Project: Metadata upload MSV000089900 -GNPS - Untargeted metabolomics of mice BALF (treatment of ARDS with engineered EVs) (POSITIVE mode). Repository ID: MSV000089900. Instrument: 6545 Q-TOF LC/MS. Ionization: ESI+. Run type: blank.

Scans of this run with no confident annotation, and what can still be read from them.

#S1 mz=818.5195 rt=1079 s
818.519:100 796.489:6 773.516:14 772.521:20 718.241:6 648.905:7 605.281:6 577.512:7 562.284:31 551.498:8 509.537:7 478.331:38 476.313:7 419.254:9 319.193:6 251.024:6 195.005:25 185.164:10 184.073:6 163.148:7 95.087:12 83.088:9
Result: Mass differences fit CH2O2 to 772.521. Formula: undetermined. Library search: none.

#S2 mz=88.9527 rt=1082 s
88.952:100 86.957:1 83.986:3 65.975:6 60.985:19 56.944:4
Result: Likely inorganic or metal-containing ion. Estimated probability 0.80.

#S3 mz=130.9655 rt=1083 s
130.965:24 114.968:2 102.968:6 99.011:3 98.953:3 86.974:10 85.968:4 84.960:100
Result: Likely inorganic or metal-containing ion. This scan alone may not settle the call. Estimated probability 0.72.

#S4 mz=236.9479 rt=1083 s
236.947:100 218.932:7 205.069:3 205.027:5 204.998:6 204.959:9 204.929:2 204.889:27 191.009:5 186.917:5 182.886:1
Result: Likely inorganic or metal-containing ion. Estimated probability 0.80.

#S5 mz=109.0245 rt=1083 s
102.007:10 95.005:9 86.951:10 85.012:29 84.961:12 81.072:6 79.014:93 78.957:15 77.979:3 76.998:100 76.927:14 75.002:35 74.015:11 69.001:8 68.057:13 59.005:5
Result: Mass differences fit CH2O to 79.014, CH4O to 76.998. Formula: undetermined. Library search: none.

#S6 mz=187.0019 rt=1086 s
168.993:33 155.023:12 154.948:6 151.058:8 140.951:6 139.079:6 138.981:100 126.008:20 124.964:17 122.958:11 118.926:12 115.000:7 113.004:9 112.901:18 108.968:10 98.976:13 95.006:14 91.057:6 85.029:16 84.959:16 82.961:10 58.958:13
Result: Likely inorganic or metal-containing ion. This scan alone may not settle the call. Estimated probability 0.78.

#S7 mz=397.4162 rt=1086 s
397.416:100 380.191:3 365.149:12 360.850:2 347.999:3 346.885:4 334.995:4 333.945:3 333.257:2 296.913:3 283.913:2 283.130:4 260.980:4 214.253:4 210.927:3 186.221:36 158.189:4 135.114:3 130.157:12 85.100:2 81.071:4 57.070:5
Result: Tentative composition C25H53N2O+. Estimated probability 0.68.
Fragment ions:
- m/z 397.416 C25H53N2O+ precursor
- m/z 214.253 C14H32N+
- m/z 186.221 C12H28N+
- m/z 85.100 C6H13+
- m/z 81.071 C6H9+
- m/z 57.070 C4H9+
Ranked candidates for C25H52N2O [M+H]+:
- 1,3-didodecylurea, CCCCCCCCCCCCNC(=O)NCCCCCCCCCCCC 0.31
- tetracosylurea, CCCCCCCCCCCCCCCCCCCCCCCCNC(N)=O 0.03
- not listed 0.66

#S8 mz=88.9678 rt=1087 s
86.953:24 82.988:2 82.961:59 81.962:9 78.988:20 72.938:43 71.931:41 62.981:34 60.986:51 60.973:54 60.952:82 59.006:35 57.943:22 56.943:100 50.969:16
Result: Likely inorganic or metal-containing ion. This scan alone may not settle the call. Estimated probability 0.76.

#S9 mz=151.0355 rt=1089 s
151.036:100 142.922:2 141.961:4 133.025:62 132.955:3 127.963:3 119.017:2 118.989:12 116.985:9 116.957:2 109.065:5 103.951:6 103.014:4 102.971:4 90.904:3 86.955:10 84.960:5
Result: C3H7N2O5+; most likely C3H6N2O5 as [M+H]+. No structure assigned. This scan alone may not settle the call. Estimated probability 0.70.
Fragment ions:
- m/z 151.036 C3H7N2O5+ precursor
- m/z 133.025 C3H5N2O4+ (H2O lost)
- m/z 103.014 C2H3N2O3+ (CH4O2 lost)

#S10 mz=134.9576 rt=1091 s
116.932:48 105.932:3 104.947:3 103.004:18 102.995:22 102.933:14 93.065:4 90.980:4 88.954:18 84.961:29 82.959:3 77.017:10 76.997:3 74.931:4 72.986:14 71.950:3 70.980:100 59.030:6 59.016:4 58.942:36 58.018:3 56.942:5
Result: Likely inorganic or metal-containing ion. Estimated probability 0.80.

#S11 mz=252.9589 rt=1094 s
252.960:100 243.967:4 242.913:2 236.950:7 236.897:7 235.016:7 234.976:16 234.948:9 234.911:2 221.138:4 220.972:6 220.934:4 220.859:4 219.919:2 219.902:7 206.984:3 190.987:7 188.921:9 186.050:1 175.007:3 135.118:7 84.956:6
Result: Mass differences fit H2O to 234.948, CH4O to 220.934. Formula: undetermined. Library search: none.

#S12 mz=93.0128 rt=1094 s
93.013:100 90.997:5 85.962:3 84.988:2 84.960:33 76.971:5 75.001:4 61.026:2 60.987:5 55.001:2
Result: Likely inorganic or metal-containing ion. This scan alone may not settle the call. Estimated probability 0.74.

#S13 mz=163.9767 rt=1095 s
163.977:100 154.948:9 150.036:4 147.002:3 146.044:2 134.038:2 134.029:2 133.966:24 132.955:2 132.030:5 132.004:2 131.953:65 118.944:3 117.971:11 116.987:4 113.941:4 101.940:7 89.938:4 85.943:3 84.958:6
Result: Likely inorganic or metal-containing ion. Estimated probability 0.80.

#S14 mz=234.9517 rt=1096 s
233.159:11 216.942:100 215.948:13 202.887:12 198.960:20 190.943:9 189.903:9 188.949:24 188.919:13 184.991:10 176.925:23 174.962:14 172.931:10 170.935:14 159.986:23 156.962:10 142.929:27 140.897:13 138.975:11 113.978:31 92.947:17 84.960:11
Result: Mass differences fit H2O to 216.942, CH2O2 + H2O to 170.935. Formula: undetermined. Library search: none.

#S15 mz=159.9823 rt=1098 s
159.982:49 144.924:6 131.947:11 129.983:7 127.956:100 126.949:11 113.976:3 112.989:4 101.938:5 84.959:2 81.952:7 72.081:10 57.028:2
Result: Likely inorganic or metal-containing ion. Estimated probability 0.80.
